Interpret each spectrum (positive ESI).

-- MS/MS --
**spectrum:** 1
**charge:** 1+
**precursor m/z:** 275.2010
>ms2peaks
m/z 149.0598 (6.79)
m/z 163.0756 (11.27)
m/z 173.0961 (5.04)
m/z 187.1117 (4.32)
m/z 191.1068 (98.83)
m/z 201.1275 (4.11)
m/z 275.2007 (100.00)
Ion C18H27O2+, likely [M+H]+ of C18H26O2; structure open. Confidence 0.73. It comes off at 17.1 min.
Peak assignments: 275.2007 precursor; 201.1275 C14H17O+ (loss of C4H10O); 191.1068 C12H15O2+ (loss of C6H12); 187.1117 C13H15O+ (loss of C5H12O); 173.0961 C12H13O+ (loss of C6H14O); 163.0756 C10H11O2+ (loss of C8H16); 149.0598 C9H9O2+ (loss of C9H18)

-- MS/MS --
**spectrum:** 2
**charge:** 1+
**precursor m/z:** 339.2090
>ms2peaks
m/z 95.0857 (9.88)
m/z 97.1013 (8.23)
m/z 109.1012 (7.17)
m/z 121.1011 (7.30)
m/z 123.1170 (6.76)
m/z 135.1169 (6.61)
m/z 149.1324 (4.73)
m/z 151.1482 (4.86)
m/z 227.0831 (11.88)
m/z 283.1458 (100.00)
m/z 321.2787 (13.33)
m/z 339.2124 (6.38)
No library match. Candidate ion formulas, none certain: C18H31N2O2S+ (84% of fragment height). Neutral losses: C4H8 to 283.1458. Fragments with one fitting formula: 135.1169 C10H15+, 123.1170 C9H15+, 121.1011 C9H13+, 109.1012 C8H13+, 97.1013 C7H13+, 95.0857 C7H11+. It comes off at 17.1 min.

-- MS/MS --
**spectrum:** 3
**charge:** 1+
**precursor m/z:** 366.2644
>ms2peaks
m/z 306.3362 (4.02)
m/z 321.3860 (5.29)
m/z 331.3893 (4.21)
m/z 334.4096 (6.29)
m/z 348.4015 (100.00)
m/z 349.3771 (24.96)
Best ion formula, uncertain: C21H36NO4+. This scan alone may not settle the call. Some main peaks are unassigned, so the spectrum may be mixed. It comes off at 17.1 min.

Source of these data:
Sample origin: Homo sapiens
Acquired on: LTQ Orbitrap Velos
Preparation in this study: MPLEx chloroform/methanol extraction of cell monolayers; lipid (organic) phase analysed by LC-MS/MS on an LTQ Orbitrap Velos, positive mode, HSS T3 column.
Material: primary human airway epithelial cells
Time: 24 h
Treatment: mock infection
Method: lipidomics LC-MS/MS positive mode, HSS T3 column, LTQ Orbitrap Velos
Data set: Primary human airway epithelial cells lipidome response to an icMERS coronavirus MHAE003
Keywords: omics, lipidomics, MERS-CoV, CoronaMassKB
